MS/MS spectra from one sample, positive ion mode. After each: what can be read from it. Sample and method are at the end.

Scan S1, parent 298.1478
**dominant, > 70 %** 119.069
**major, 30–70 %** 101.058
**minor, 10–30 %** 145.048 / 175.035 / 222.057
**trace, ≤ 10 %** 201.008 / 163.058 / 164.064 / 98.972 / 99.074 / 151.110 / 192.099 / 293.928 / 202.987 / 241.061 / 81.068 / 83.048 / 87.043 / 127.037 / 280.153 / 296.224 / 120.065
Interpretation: Low-mass fragments fit 120.065 C4H10NO3+, 119.069 C5H11O3+, 87.043 C4H7O2+. RT 1.0 min.

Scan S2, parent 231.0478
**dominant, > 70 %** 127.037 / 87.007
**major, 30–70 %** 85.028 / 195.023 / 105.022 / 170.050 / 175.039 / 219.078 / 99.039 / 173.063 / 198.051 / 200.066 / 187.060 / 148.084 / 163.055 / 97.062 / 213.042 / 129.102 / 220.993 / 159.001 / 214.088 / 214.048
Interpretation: Low-mass fragments fit 87.007 C3H3O3+, 85.028 C4H5O2+. RT 1.4 min.

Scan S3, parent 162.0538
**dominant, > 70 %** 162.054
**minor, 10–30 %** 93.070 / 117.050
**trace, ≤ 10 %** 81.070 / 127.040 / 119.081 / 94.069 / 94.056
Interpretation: Best ion formula, uncertain: C9H8NO2+. A better scan would help confirm this. RT 1.4 min.

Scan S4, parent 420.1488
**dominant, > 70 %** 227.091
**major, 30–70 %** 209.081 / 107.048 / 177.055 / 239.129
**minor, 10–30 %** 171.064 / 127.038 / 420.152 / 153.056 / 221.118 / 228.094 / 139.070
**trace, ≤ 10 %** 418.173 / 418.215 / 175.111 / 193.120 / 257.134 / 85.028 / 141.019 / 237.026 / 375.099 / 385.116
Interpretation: C17H26NO11+; most likely C17H22O11 as [M+NH4]+. No structure assigned. Estimated probability 0.90. RT 1.5 min.
Fragment ions: 420.152 precursor | 239.129 C13H19O4+ | 237.026 C7H9O9+ | 227.091 C11H15O5+ | 221.118 C13H17O3+ | 209.081 C11H13O4+ | 177.055 C10H9O3+ | 175.111 C12H15O+ | 171.064 C8H11O4+ | 153.056 C8H9O3+ | 141.019 C6H5O4+ | 127.038 C6H7O3+ | 107.048 C7H7O+ | 85.028 C4H5O2+

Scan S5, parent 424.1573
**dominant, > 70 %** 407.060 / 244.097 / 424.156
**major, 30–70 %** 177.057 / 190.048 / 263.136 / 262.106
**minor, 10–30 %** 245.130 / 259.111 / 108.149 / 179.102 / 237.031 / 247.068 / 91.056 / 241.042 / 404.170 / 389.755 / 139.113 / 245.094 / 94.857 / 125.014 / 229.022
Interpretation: Losses from the precursor: C6H10O5 to 262.106. RT 1.6 min.

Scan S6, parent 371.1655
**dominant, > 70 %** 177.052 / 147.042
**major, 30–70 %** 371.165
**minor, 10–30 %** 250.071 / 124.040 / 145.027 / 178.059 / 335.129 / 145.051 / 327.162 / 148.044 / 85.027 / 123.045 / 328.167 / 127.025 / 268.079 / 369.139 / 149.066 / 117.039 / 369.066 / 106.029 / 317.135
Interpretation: Losses from the precursor: 3 H2O to 317.135. Low-mass fragments fit 123.045 C7H7O2+. RT 1.6 min.

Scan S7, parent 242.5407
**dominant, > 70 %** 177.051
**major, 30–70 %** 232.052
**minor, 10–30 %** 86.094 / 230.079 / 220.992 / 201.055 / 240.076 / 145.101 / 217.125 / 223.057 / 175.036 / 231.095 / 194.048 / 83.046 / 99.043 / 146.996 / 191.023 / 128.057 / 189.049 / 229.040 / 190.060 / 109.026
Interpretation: Unknown. RT 1.7 min.

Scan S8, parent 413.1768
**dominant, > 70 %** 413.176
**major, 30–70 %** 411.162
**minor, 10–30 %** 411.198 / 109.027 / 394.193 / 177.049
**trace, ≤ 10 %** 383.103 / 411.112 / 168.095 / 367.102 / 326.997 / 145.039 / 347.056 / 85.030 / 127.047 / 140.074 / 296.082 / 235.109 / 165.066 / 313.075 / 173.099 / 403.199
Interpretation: Low-mass fragments fit 85.030 C4H5O2+. RT 1.8 min.

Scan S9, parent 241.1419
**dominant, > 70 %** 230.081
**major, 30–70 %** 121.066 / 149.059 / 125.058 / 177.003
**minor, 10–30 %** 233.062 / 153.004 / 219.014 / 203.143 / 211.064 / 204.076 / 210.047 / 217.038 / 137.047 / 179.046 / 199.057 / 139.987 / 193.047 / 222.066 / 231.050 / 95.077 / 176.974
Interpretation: Best ion formula, uncertain: C13H21O4+. Another ion of the same compound would help confirm this. Much of the strong signal is not assigned to this ion. RT 1.9 min.

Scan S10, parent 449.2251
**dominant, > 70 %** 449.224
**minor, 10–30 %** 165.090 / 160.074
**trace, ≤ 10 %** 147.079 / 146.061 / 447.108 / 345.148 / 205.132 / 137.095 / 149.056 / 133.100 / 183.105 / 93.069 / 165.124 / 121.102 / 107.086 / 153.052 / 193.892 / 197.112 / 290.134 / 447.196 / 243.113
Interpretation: Low-mass fragments fit 121.102 C9H13+, 107.086 C8H11+. RT 2.2 min.

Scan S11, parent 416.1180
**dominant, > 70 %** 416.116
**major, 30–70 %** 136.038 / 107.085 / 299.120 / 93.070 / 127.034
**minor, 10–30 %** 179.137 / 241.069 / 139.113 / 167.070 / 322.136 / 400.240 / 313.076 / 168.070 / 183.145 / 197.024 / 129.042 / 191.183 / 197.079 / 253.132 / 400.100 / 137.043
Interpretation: Ion formula C17H22NO11+; adduct and structure open. A better scan would help confirm this. RT 2.7 min.

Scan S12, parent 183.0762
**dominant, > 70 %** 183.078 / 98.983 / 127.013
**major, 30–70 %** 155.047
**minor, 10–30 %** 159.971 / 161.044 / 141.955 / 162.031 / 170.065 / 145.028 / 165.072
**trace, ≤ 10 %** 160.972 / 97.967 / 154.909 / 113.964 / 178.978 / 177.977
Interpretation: Ion formula C6H16O4P+; adduct and structure open. A better scan would help confirm this. RT 2.7 min.

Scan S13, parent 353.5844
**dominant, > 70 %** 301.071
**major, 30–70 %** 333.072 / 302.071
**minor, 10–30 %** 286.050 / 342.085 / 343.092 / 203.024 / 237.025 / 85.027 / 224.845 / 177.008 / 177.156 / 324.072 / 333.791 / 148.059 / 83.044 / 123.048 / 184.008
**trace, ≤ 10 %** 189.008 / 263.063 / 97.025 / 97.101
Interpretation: Low-mass fragments fit 97.101 C7H13+. RT 2.8 min.

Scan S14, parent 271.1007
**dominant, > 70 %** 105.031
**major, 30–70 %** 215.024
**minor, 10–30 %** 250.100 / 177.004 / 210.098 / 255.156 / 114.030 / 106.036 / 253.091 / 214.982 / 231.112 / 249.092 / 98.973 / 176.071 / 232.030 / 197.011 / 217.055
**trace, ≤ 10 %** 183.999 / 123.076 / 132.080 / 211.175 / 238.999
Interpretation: Losses from the precursor: H2O to 253.091. Low-mass fragments fit 132.080 C9H10N+. RT 3.2 min.

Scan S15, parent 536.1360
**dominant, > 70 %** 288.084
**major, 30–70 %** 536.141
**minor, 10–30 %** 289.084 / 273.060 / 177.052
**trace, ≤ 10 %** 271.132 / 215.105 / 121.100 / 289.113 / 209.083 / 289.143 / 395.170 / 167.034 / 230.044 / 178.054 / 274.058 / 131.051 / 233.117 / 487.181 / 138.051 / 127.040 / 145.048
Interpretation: C24H26NO13+; most likely C24H25NO13 as [M+H]+. No structure assigned. A better scan would help confirm this. Estimated probability 0.84. RT 3.6 min.
Fragment ions: 536.141 precursor | 289.143 C17H21O4+ | 289.084 C19H13O3+ | 288.084 C15H14NO5+ | 273.060 C11H13O8+ | 271.132 C17H19O3+ | 230.044 C12H8NO4+ | 215.105 C14H15O2+ | 167.034 C8H7O4+ | 121.100 C9H13+

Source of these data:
Organism: Citrus sinensis
Instrument: maXis 4G
Preparation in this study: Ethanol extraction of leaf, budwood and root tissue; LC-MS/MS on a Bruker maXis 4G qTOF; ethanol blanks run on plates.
This injection: setting: orchard grove; disease rating: 3; genotype: rootstock Cleopatra Mandarin; material: Budwood; strain: Temple scion; extract: ethanol
Data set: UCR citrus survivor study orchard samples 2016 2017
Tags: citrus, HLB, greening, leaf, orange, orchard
